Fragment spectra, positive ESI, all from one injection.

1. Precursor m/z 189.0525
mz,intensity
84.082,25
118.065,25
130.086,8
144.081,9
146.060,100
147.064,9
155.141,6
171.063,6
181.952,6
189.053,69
Formula: undetermined. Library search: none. Elutes at 1.8 min.

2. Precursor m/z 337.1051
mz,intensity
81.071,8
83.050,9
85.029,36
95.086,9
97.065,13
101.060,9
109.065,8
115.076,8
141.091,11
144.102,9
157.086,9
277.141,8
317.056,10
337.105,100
Low-mass fragments fit 157.086 C8H13O3+, 115.076 C6H11O2+, 109.065 C7H9O+, 101.060 C5H9O2+, 97.065 C6H9O+, 95.086 C7H11+, 85.029 C4H5O2+, 83.050 C5H7O+, 81.071 C6H9+. Formula: undetermined. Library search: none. Elutes at 1.9 min.

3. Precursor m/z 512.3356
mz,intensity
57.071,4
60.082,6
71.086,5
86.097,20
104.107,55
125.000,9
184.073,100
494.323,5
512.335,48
Tentatively the lipid LPC 16:0;O (C24H50NO8P, [M+H]+). Estimated probability 0.98. Elutes at 1.9 min.
Fragment ions: 57.071 = C4H9+; 60.082 = C3H10N+; 71.086 = C5H11+; 86.097 = C5H12N+; 104.107 = C5H14NO+; 125.000 = C2H6O4P+; 184.073 = C5H15NO4P+; 512.335 = C24H51NO8P+ precursor

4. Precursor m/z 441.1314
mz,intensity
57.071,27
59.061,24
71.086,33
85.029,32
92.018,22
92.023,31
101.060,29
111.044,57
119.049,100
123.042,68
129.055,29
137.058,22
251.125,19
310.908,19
Low-mass fragments fit 129.055 C6H9O3+, 119.049 C8H7O+, 111.044 C6H7O2+, 101.060 C5H9O2+, 85.029 C4H5O2+, 71.086 C5H11+. Formula: undetermined. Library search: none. Elutes at 1.9 min.

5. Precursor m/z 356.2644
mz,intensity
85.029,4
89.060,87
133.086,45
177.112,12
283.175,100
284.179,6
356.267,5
The ion is C16H38NO7+. Likely class: Organooxygen compounds. Estimated probability 1.00. Elutes at 1.9 min.
Fragment ions: 85.029 = C4H5O2+; 89.060 = C4H9O2+; 133.086 = C6H13O3+; 177.112 = C8H17O4+ (loss of C8H21NO3); 356.267 = C16H38NO7+ precursor

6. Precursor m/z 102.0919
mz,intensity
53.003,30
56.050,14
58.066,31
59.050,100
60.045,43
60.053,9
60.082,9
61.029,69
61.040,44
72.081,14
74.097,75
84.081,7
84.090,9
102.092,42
Best ion formula, uncertain: C5H12NO+. Estimated probability 0.90. Elutes at 1.9 min.
Fragment ions: 56.050 = C3H6N+ (loss of C2H6O); 58.066 = C3H8N+ (loss of C2H4O); 59.050 = C3H7O+ (loss of C2H5N); 60.045 = C2H6NO+ (loss of C3H6); 60.082 = C3H10N+ (loss of C2H2O); 72.081 = C4H10N+ (loss of CH2O); 74.097 = C4H12N+ (loss of CO); 84.081 = C5H10N+ (loss of H2O); 102.092 = C5H12NO+ precursor

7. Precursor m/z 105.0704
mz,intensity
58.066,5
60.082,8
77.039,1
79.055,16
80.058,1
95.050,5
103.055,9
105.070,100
The ion is C8H9+. Elutes at 1.9 min.

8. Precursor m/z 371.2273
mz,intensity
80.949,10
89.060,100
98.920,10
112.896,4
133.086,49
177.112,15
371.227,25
[M+H]+ of C16H34O9, probably Octaethylene glycol, OCCOCCOCCOCCOCCOCCOCCOCCO. Likely class: Organooxygen compounds. Estimated probability 0.90. Elutes at 1.7 min.
Ranked candidates for C16H34O9 [M+H]+: Octaethylene glycol, OCCOCCOCCOCCOCCOCCOCCOCCO (0.90); other (0.10)
Fragment ions: 89.060 = C4H9O2+ from *CCOCCO; 133.086 = C6H13O3+ from *CCOCCOCCO; 177.112 = C8H17O4+ from *CCOCCOCCOCCO; 371.227 = C16H35O9+ precursor

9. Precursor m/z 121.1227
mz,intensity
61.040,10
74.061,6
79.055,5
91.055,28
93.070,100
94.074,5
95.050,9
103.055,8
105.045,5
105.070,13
Formula: undetermined. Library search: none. Elutes at 1.9 min.

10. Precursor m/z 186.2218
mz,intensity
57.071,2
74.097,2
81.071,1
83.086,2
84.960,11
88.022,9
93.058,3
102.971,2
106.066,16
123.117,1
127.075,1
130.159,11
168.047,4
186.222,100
The ion is C12H28N+. This scan alone may not settle the call. Elutes at 1.9 min.

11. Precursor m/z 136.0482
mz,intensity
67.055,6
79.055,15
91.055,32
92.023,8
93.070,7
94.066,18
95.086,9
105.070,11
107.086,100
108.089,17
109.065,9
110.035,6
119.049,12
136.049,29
Best ion formula, uncertain: C4H7N3NaO+. This scan alone may not settle the call. Elutes at 1.9 min.

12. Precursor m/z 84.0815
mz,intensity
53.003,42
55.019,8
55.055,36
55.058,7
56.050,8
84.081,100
Best ion formula, uncertain: C5H10N+. Elutes at 1.8 min.

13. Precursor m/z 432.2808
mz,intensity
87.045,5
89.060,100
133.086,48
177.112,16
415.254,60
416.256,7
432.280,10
Tentatively Nonaethylene glycol, OCCOCCOCCOCCOCCOCCOCCOCCOCCO (C18H38O10, [M+NH4]+). Likely class: Organooxygen compounds. Estimated probability 0.69. Elutes at 1.7 min.
Ranked candidates for C18H38O10 [M+NH4]+: Nonaethylene glycol, OCCOCCOCCOCCOCCOCCOCCOCCOCCO (0.69); other (0.31)
Fragment ions: 87.045 = C4H7O2+; 89.060 = C4H9O2+; 133.086 = C6H13O3+; 177.112 = C8H17O4+; 432.280 = C18H42NO10+ precursor

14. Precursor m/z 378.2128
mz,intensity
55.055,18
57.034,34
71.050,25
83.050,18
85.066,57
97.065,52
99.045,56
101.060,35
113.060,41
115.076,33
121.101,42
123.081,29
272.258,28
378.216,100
Formula candidates: C17H32NO8+, score 0.53. Under C17H32NO8+: fragments: 123.081 C8H11O+, 121.101 C9H13+, 115.076 C6H11O2+, 113.060 C6H9O2+, 101.060 C5H9O2+, 99.045 C5H7O2+, 97.065 C6H9O+, 85.066 C5H9O+, 83.050 C5H7O+, 71.050 C4H7O+, 57.034 C3H5O+, 55.055 C4H7+. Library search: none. Elutes at 2.0 min.

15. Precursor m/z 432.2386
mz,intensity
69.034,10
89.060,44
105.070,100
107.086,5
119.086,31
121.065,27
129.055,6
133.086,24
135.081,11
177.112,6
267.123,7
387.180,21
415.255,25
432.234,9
Best ion formula, uncertain: C24H34NO6+. Estimated probability 0.59. Elutes at 1.9 min.
Fragment ions: 69.034 = C4H5O+; 105.070 = C8H9+; 107.086 = C8H11+; 119.086 = C9H11+; 121.065 = C8H9O+; 129.055 = C6H9O3+; 135.081 = C9H11O+; 267.123 = C14H19O5+ (loss of C10H15NO)

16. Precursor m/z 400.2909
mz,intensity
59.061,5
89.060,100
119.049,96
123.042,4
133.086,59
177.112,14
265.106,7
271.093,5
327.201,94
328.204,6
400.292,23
Tentatively CC(C)(C)OCCOCCOCCOCCOCCOCCOCCO (C18H38O8, [M+NH4]+). Likely class: Organooxygen compounds. Estimated probability 0.64. Elutes at 1.9 min.
Ranked candidates for C18H38O8 [M+NH4]+: CC(C)(C)OCCOCCOCCOCCOCCOCCOCCO (0.64); CCC(C)OCCOCCOCCOCCOCCOCCOCCO (0.05); other (0.31)
Fragment ions: 89.060 = C4H9O2+; 119.049 = C8H7O+; 133.086 = C6H13O3+; 177.112 = C8H17O4+; 400.292 = C18H42NO8+ precursor

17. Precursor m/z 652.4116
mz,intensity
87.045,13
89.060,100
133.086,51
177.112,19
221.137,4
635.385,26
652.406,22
[M+NH4]+ of C28H58O15, probably HO-PEG14-OH, OCCOCCOCCOCCOCCOCCOCCOCCOCCOCCOCCOCCOCCOCCO. Likely class: Organooxygen compounds. Estimated probability 0.84. Elutes at 1.9 min.
Ranked candidates for C28H58O15 [M+NH4]+: HO-PEG14-OH, OCCOCCOCCOCCOCCOCCOCCOCCOCCOCCOCCOCCOCCOCCO (0.84); other (0.16)
Fragment ions: 87.045 = C4H7O2+; 89.060 = C4H9O2+ from *CCOCCO; 133.086 = C6H13O3+ from *CCOCCOCCO; 177.112 = C8H17O4+ from *CCOCCOCCOCCO; 652.406 = C28H62NO15+ precursor

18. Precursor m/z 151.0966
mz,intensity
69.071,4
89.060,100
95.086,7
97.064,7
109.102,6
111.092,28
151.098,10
[M+H]+ of C6H14O4, probably Triethylene glycol, OCCOCCOCCO. Likely class: Organooxygen compounds. Estimated probability 0.76. Elutes at 2.0 min.
Ranked candidates for C6H14O4 [M+H]+: Triethylene glycol, OCCOCCOCCO (0.76); other (0.24)
Fragment ions: 69.071 = C5H9+ (loss of CH6O4); 89.060 = C4H9O2+ from *CCOCCO; 151.098 = C6H15O4+ precursor

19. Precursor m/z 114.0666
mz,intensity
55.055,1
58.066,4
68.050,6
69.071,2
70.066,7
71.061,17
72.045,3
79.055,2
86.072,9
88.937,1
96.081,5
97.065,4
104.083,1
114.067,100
The ion is C4H8N3O+. Estimated probability 1.00. Elutes at 1.9 min.
Ranked candidates: Creatine, CN(CC(=O)O)C(=N)N as [M+H-H2O]+ (0.30); Creatinine, CN1CC(=O)NC1=N as [M+H]+ (0.06); other (0.64)
Fragment ions: 58.066 = C3H8N+ (loss of CN2O); 71.061 = C3H7N2+ (loss of HNCO); 72.045 = C3H6NO+ (loss of CH2N2); 86.072 = C3H8N3+ (loss of CO); 114.067 = C4H8N3O+ precursor

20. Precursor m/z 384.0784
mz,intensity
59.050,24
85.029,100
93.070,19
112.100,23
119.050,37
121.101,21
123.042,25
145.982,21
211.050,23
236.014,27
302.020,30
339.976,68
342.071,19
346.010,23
Low-mass fragments fit 93.070 C7H9+, 85.029 C4H5O2+. Formula: undetermined. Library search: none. Elutes at 1.9 min.

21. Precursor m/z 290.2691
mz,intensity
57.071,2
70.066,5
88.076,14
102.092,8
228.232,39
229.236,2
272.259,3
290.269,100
[M+H]+ of C16H35NO3; a weak lead is 2-[decyl-[2-(2-hydroxyethoxy)ethyl]amino]ethanol, CCCCCCCCCCN(CCO)CCOCCO or something close to it. Likely class: Organonitrogen compounds. Estimated probability 0.69. Elutes at 1.9 min.
Ranked candidates for C16H35NO3 [M+H]+: 2-[decyl-[2-(2-hydroxyethoxy)ethyl]amino]ethanol, CCCCCCCCCCN(CCO)CCOCCO (0.69); other (0.31)
Fragment ions: 57.071 = C4H9+; 70.066 = C4H8N+; 88.076 = C4H10NO+; 102.092 = C5H12NO+ (loss of C11H24O2); 228.232 = C14H30NO+ (loss of C2H6O2); 272.259 = C16H34NO2+ (loss of H2O); 290.269 = C16H36NO3+ precursor

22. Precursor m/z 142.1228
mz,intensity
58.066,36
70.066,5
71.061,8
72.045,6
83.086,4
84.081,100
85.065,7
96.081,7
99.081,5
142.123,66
C8H16NO+; most likely C8H15NO as [M+H]+. No structure assigned. Estimated probability 0.71. Elutes at 1.9 min.
Fragment ions: 58.066 = C3H8N+ (loss of C5H8O); 70.066 = C4H8N+ (loss of C4H8O); 72.045 = C3H6NO+ (loss of C5H10); 83.086 = C6H11+ (loss of C2H5NO); 84.081 = C5H10N+ (loss of C3H6O); 85.065 = C5H9O+ (loss of C3H7N); 96.081 = C6H10N+ (loss of C2H6O); 99.081 = C6H11O+ (loss of C2H5N); 142.123 = C8H16NO+ precursor

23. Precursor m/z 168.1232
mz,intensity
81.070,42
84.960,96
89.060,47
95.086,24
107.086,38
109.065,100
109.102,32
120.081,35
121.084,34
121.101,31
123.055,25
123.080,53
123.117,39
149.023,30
Best ion formula, uncertain: C6H18NO4+. Another ion of the same compound would help confirm this. Some main peaks are unassigned, so the spectrum may be mixed. Elutes at 1.9 min.

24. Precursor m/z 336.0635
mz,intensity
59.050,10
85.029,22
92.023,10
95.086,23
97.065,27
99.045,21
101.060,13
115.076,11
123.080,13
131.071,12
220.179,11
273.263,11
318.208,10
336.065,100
Low-mass fragments fit 131.071 C6H11O3+, 123.080 C8H11O+, 115.076 C6H11O2+, 101.060 C5H9O2+, 97.065 C6H9O+, 95.086 C7H11+, 85.029 C4H5O2+. Formula candidates: C16H15ClNO5+, score 0.14. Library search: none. Elutes at 1.9 min.

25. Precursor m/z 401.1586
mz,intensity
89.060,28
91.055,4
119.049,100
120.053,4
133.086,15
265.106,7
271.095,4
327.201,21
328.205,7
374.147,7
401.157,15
Best ion formula, uncertain: C22H25O7+. This scan alone may not settle the call. Estimated probability 0.69. Elutes at 1.9 min.
Fragment ions: 89.060 = C4H9O2+; 91.055 = C7H7+; 119.049 = C8H7O+; 133.086 = C6H13O3+; 401.157 = C22H25O7+ precursor

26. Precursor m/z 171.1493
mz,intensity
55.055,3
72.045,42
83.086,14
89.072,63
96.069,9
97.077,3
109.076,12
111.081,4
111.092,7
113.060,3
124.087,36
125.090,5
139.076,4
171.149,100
C9H19N2O+; most likely C9H18N2O as [M+H]+. No structure assigned. Estimated probability 0.86. Elutes at 2.0 min.
Ranked candidates for C9H18N2O [M+H]+: 3-Cyclohexyl-1,1-dimethylurea, CN(C)C(=O)NC1CCCCC1 (0.27); other (0.73)
Fragment ions: 55.055 = C4H7+ (loss of C5H12N2O); 72.045 = C3H6NO+ (loss of C6H13N); 83.086 = C6H11+ (loss of C3H8N2O); 89.072 = C3H9N2O+ (loss of C6H10); 97.077 = C5H9N2+ (loss of C4H10O); 109.076 = C6H9N2+ (loss of C3H10O); 111.092 = C6H11N2+ (loss of C3H8O); 171.149 = C9H19N2O+ precursor

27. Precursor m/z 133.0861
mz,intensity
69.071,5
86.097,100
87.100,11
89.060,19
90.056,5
Low-mass fragments fit 89.060 C4H9O2+. Commonly read as 89.060 (polyethylene glycol unit), though other structures fit. Formula: undetermined. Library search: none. Elutes at 1.8 min.

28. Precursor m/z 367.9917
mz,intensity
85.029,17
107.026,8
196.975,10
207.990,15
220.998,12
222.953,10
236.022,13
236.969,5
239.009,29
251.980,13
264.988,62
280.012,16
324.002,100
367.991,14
Likely iron adduct ion: FeC9H14NO11+. Estimated probability 0.81. Elutes at 2.0 min.

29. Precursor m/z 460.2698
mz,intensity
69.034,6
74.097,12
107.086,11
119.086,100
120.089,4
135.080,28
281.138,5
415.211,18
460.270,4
Formula candidates: C26H38NO6+, score 0.72. Under C26H38NO6+: assigned ions: 281.138 C15H21O5+, 135.080 C9H11O+, 119.086 C9H11+, 107.086 C8H11+, 74.097 C4H12N+, 69.034 C4H5O+. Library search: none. Elutes at 2.0 min.

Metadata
Mass spectrometer: Q-Exactive MS
Study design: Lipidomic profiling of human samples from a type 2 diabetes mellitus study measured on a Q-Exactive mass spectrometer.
Run type: pooled QC
Data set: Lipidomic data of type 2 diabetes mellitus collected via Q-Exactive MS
Keywords: metabolomics
